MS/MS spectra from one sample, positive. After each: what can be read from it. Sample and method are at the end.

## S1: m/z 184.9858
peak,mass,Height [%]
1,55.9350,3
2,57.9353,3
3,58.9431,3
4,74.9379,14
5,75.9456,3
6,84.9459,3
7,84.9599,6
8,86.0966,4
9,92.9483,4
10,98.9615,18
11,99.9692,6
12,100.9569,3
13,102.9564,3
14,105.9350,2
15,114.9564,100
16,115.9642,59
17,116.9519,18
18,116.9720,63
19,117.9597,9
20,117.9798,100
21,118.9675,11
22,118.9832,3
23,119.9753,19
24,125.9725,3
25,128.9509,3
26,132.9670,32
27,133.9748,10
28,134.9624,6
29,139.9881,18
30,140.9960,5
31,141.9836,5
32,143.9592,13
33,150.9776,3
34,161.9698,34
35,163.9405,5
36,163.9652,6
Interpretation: Likely inorganic or metal-containing ion. Estimated probability 0.80. Observed at 299 s.

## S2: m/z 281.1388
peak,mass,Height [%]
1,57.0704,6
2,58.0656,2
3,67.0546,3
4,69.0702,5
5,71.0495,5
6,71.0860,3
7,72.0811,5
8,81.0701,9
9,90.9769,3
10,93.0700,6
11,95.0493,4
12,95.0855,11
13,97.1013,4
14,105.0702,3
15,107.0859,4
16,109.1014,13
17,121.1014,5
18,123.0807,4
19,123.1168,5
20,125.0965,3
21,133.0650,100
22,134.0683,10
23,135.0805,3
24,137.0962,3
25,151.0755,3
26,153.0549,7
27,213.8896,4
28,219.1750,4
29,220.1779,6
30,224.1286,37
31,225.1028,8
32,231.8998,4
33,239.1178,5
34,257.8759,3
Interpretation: Likely formula C15H20O5 ([M+H]+, ion C15H21O5+). Estimated probability 0.83. Observed at 297 s.
Fragment ions: 153.0549 = C8H9O3+ (C7H12O2 lost); 133.0650 = C9H9O+ (C6H12O4 lost); 123.1168 = C9H15+ (C6H6O5 lost); 121.1014 = C9H13+ (C6H8O5 lost); 109.1014 = C8H13+ (C7H8O5 lost); 107.0859 = C8H11+ (C7H10O5 lost); 95.0855 = C7H11+ (C8H10O5 lost); 95.0493 = C6H7O+ (C9H14O4 lost); 93.0700 = C7H9+ (C8H12O5 lost); 81.0701 = C6H9+; 71.0495 = C4H7O+; 69.0702 = C5H9+; 57.0704 = C4H9+

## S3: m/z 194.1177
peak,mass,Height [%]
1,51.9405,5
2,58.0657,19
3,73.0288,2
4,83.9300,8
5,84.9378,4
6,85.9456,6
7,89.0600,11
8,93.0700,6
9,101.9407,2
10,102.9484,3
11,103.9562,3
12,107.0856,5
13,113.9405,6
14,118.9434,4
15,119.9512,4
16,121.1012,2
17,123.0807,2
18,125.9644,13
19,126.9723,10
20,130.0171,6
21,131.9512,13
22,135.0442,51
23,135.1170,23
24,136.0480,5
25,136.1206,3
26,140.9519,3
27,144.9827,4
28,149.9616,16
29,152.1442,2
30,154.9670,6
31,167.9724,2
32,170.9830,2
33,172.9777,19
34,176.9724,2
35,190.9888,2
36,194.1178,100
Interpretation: Best ion formula, uncertain: C11H16NO2+. Estimated probability 0.66. Observed at 299 s.
Fragment ions: 194.1178 = C11H16NO2+ precursor; 135.1170 = C10H15+ (CHNO2 lost); 135.0442 = C8H7O2+ (C3H9N lost); 123.0807 = C8H11O+ (C3H5NO lost); 121.1012 = C9H13+ (C2H3NO2 lost); 107.0856 = C8H11+ (C3H5NO2 lost); 93.0700 = C7H9+ (C4H7NO2 lost); 73.0288 = C3H5O2+ (C8H11N lost); 58.0657 = C3H8N+ (C8H8O2 lost)
Structure candidates for C11H16NO2 [M]+, most likely first: (3-carboxyphenyl)methyl-trimethylazanium, C[N+](C)(C)Cc1cccc(C(=O)O)c1 (0.34); (4-carboxyphenyl)methyl-trimethylazanium, C[N+](C)(C)Cc1ccc(C(=O)O)cc1 (0.05); something else (0.61)

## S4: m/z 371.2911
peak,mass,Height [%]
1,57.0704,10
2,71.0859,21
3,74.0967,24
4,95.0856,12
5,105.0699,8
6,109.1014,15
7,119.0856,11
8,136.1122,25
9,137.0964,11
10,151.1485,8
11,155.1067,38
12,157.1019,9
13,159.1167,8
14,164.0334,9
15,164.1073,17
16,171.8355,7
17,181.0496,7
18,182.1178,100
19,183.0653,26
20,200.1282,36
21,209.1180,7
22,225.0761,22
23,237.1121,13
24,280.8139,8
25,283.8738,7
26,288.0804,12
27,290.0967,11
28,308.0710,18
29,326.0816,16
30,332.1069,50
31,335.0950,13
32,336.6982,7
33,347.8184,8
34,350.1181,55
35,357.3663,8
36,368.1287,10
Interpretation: Best ion formula, uncertain: C20H39N2O4+. Estimated probability 0.70. Observed at 295 s.
Fragment ions: 200.1282 = C10H18NO3+ (C10H21NO lost); 183.0653 = C9H11O4+ (C11H28N2 lost); 182.1178 = C10H16NO2+ (C10H23NO2 lost); 181.0496 = C9H9O4+ (C11H30N2 lost); 164.1073 = C10H14NO+; 159.1167 = C12H15+; 157.1019 = C12H13+; 155.1067 = C9H15O2+; 151.1485 = C11H19+; 137.0964 = C9H13O+; 136.1122 = C9H14N+; 119.0856 = C9H11+; 109.1014 = C8H13+; 105.0699 = C8H9+; 95.0856 = C7H11+; 74.0967 = C4H12N+; 71.0859 = C5H11+; 57.0704 = C4H9+

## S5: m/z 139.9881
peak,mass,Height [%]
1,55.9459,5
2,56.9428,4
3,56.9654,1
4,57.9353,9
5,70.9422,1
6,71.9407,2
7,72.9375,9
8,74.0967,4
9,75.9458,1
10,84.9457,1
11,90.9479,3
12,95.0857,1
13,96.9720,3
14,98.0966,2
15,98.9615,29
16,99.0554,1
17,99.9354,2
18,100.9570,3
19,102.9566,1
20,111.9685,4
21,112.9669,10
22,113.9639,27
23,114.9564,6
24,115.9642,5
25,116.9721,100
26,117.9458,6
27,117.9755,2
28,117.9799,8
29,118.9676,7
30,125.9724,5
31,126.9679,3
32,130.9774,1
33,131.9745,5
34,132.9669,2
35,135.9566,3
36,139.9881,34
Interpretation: Likely inorganic or metal-containing ion. Estimated probability 0.80. Observed at 295 s.

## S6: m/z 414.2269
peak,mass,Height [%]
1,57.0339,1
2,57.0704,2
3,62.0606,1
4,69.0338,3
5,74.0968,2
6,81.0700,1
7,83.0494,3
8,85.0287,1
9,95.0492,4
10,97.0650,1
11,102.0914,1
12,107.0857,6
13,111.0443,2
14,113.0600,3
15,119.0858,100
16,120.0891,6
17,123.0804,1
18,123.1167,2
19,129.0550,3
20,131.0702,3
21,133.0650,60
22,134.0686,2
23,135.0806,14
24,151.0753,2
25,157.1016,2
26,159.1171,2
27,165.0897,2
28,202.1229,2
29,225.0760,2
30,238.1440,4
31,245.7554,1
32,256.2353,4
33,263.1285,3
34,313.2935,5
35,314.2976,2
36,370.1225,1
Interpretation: Likely formula C24H28O5 ([M+NH4]+, ion C24H32NO5+). Estimated probability 0.84. Observed at 301 s.
Fragment ions: 135.0806 = C9H11O+; 133.0650 = C9H9O+; 119.0858 = C9H11+; 107.0857 = C8H11+; 95.0492 = C6H7O+

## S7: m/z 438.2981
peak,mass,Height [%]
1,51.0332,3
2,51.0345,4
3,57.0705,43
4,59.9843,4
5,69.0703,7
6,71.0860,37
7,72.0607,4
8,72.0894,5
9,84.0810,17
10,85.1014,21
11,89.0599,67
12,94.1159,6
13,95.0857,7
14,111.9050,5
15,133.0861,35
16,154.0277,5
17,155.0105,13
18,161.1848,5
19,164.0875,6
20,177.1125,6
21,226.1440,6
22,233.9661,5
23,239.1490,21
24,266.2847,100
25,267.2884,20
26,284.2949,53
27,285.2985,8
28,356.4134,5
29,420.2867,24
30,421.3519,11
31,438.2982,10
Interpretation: Likely the lipid LPE O-16:1 (C21H44NO6P, [M+H]+). Estimated probability 0.89. Observed at 301 s.
Fragment ions: 438.2982 = C21H45NO6P+ precursor; 420.2867 = C21H43NO5P+ (H2O lost); 284.2949 = C18H38NO+ (C3H7O5P lost); 266.2847 = C18H36N+ (C3H9O6P lost); 226.1440 = C12H20NO3+; 155.0105 = C3H8O5P+; 95.0857 = C7H11+; 85.1014 = C6H13+; 84.0810 = C5H10N+; 71.0860 = C5H11+; 69.0703 = C5H9+; 57.0705 = C4H9+

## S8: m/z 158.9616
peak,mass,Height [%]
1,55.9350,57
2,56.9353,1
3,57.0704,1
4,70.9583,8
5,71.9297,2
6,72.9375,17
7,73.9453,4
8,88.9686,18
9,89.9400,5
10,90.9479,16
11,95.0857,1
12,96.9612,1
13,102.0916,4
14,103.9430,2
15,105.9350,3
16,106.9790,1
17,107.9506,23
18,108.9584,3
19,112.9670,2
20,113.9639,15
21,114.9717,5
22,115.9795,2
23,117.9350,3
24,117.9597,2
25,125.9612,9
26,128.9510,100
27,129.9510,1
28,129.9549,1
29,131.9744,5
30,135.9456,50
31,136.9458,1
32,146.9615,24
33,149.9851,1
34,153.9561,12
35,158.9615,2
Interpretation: Likely inorganic or metal-containing ion. Estimated probability 0.80. Observed at 301 s.

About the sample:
Source: Mus musculus
MS platform: Q Exactive
Method: C18 positive mode DDA Q Exactive
Dataset: Maternal Infant Mouse Antibiotics
